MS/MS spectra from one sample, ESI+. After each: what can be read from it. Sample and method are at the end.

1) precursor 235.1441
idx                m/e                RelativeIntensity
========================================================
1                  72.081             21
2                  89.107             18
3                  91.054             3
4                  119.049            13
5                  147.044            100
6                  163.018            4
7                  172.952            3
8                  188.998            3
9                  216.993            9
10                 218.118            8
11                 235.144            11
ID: Main product ions: 147.044 C9H7O2+, 119.049 C8H7O+, 89.107 C4H13N2+, 72.081 C4H10N+. Likely Coumaroyl putrescin, NCCCCNC(=O)C=Cc1ccc(O)cc1 or a close isomer (C13H18N2O2, [M+H]+). Likely class: Cinnamic acids and derivatives. It comes off at 342 s.
Candidates for C13H18N2O2 [M+H]+, with the chance of each: 0.45 Coumaroyl putrescin, NCCCCNC(=O)C=Cc1ccc(O)cc1; 0.55 something else

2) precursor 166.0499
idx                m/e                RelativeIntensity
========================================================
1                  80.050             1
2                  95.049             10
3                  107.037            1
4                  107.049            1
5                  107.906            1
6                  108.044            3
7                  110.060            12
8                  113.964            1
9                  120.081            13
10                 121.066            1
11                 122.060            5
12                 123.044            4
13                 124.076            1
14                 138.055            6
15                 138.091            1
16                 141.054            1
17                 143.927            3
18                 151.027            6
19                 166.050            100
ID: Losses from the precursor: CO to 138.055, HNCO to 123.044, CO2 to 122.060. Fragments: 138.055 C7H8NO2+, 123.044 C7H7O2+, 122.060 C7H8NO+, 110.060 C6H8NO+, 108.044 C6H6NO+, 95.049 C6H7O+. Ion C8H8NO3+, likely [M+H]+ of C8H7NO3; structure open. It comes off at 361 s.
Candidates for C8H7NO3 [M+H]+, with the chance of each: 0.45 Coixol, COc1ccc2nc(O)oc2c1; 0.11 5-methoxy-3H-1,3-benzoxazol-2-one, COc1ccc2oc(=O)[nH]c2c1; 0.44 something else

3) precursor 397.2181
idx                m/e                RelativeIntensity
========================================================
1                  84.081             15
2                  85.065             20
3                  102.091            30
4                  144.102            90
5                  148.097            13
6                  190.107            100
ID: Fragments with one fitting formula: 148.097 C6H14NO3+, 144.102 C7H14NO2+, 102.091 C5H12NO+, 85.065 C5H9O+, 84.081 C5H10N+. Formula candidates: C16H33N2O9+ (score 0.47, explains 92%). It comes off at 363 s.

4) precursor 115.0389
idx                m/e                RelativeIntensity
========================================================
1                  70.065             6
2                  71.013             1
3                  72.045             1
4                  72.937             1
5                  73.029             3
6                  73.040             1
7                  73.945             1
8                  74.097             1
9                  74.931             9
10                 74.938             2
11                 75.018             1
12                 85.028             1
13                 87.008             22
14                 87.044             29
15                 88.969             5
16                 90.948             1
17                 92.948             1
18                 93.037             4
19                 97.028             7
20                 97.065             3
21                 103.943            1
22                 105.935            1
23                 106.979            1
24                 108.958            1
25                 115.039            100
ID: Losses from the precursor: H2O to 97.028, CO to 87.044, C2H4 to 87.008, C2H2O to 73.029. Fragments with one fitting formula: 97.028 C5H5O2+, 87.044 C4H7O2+, 87.008 C3H3O3+, 73.029 C3H5O2+. It comes off at 367 s.

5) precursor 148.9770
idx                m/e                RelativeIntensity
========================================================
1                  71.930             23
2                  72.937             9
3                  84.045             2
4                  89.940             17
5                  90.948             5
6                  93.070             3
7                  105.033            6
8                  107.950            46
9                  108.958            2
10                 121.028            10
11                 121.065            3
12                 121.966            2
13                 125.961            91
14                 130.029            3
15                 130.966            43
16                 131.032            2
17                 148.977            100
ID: Likely iron adduct ion: FeC2H7NO3+. It comes off at 344 s.

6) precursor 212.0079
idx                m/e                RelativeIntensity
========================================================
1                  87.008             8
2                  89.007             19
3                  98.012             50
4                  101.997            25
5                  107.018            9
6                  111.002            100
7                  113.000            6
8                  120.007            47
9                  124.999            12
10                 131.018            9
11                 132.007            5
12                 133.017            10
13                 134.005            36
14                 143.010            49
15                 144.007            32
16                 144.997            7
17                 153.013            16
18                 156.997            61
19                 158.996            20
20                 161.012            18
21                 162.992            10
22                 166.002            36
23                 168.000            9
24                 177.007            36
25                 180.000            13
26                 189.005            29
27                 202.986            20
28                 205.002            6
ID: Losses from the precursor: CH2O2 to 166.002. It comes off at 339 s.

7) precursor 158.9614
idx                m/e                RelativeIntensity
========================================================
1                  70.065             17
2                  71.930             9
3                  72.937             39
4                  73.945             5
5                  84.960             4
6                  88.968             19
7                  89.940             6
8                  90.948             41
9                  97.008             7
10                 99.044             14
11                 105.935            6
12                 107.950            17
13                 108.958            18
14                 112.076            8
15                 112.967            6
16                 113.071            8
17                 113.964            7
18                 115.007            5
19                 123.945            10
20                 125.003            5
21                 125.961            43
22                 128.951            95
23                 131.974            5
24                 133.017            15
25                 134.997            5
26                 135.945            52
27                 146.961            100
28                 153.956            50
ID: Likely inorganic or metal-containing ion. It comes off at 339 s.

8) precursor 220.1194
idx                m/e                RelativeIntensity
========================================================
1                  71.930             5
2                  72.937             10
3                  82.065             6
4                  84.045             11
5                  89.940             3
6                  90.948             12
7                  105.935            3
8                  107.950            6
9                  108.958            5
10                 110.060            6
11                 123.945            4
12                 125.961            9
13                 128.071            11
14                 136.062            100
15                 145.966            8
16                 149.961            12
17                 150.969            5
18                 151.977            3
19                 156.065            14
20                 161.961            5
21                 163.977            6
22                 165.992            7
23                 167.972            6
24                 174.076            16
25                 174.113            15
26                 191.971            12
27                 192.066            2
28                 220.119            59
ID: Likely Zeatin, CC(=CCNc1nc[nH]c2ncnc1-2)CO or a close isomer (C10H13N5O, [M+H]+). A better scan would help confirm this. It comes off at 348 s.
Candidates for C10H13N5O [M+H]+, with the chance of each: 0.29 Zeatin, CC(=CCNc1nc[nH]c2ncnc1-2)CO; 0.04 CC(C)CC(=O)Nc1ncnc2[nH]cnc12 (in silico); 0.03 CC(=O)CC(C)n1cnc2c(N)ncnc21 (in silico); 0.64 something else

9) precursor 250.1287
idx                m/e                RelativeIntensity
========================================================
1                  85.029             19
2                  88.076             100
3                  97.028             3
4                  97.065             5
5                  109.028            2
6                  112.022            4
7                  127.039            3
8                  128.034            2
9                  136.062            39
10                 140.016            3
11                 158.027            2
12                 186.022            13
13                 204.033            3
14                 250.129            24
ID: Ion C11H16N5O2+, likely [M+H]+ of C11H15N5O2; structure open. A better scan would help confirm this. It comes off at 338 s.

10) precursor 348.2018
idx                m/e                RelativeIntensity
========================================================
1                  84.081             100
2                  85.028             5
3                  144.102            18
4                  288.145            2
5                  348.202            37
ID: Fragments with one fitting formula: 144.102 C7H14NO2+, 84.081 C5H10N+. Formula candidates: C16H30NO7+ (score 0.89, explains 100%). It comes off at 355 s.

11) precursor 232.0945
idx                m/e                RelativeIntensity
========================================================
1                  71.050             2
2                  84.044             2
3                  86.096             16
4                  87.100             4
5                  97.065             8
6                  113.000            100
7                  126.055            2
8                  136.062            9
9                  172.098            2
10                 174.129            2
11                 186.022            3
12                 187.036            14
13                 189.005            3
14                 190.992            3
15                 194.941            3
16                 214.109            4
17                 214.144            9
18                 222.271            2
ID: Losses from the precursor: C2H7N to 187.036. Best ion formula, uncertain: C11H15NNaO3+. This ion alone may not settle the call. It comes off at 347 s.

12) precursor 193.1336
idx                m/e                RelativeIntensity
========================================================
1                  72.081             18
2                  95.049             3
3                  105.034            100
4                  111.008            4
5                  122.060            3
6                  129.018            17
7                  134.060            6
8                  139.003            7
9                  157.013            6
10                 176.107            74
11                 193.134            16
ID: Losses from the precursor: NH3 to 176.107. [M+H]+ of C11H16N2O, probably Aminobutyl benzamide, NCCCCNC(=O)c1ccccc1. Likely class: Benzene and substituted derivatives. It comes off at 338 s.
Candidates for C11H16N2O [M+H]+, with the chance of each: 0.75 Aminobutyl benzamide, NCCCCNC(=O)c1ccccc1; 0.25 something else

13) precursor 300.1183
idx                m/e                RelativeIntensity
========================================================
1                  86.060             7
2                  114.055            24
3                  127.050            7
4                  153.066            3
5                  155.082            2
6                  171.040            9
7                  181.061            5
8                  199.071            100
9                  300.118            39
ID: Assigned ions: 199.071 C8H11N2O4+, 181.061 C8H9N2O3+, 171.040 C6H7N2O4+, 127.050 C5H7N2O2+, 114.055 C5H8NO2+, 86.060 C4H8NO+. Ion C12H18N3O6+, likely [M+H]+ of C12H17N3O6; structure open. It comes off at 349 s.

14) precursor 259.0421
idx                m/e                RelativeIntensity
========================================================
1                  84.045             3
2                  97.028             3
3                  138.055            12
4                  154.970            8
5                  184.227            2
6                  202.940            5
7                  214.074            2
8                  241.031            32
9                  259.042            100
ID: Losses from the precursor: H2O to 241.031. Ion C8H12NaO8+, likely [M+Na]+ of C8H12O8; structure open. A better scan would help confirm this. It comes off at 349 s.

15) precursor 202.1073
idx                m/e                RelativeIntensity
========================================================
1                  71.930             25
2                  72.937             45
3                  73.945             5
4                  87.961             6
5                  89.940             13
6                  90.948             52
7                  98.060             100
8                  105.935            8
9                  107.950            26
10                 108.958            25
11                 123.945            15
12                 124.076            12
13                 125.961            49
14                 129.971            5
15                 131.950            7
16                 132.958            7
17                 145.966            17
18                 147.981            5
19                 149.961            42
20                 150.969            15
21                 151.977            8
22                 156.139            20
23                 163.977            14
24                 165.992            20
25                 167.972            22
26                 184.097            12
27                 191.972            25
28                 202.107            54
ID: Losses from the precursor: H2O to 184.097. Ion formula C9H16NO4+; adduct and structure open. Much of the strong signal is not assigned to this ion. It comes off at 337 s.

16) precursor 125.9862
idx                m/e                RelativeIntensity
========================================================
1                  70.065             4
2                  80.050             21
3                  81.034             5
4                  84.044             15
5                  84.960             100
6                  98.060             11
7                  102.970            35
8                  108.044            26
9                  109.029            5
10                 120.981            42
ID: Likely calcium adduct ion: CaC3H4NO2+. It comes off at 353 s.

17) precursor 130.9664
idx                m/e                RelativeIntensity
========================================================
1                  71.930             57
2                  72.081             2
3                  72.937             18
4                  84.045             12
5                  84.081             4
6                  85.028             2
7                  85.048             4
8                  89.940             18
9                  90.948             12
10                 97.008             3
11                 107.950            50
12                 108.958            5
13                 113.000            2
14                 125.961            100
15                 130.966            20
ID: Likely inorganic or metal-containing ion. It comes off at 341 s.

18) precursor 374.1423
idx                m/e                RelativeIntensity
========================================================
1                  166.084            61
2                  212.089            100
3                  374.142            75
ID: Losses from the precursor: C6H10O5 to 212.089. Best ion formula, uncertain: C14H25NNaO9+. A better scan would help confirm this. It comes off at 359 s.

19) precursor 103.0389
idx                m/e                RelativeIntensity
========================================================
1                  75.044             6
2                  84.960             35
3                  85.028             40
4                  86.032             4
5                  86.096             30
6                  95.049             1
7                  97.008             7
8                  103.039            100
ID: Losses from the precursor: H2O to 85.028, CO to 75.044. Fragments with one fitting formula: 85.028 C4H5O2+, 75.044 C3H7O2+. It comes off at 343 s.

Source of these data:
Organism or sample type: Solanum lycopersicum
MS platform: Q Exactive
Run details: extract: methanol-water (1:1); time: 24h; material: Seedling; method: Scherzo column, positive ESI, Q Exactive
Dataset: Tomato Endophyte Positive Mode
Tags: Tomato, Endophyte
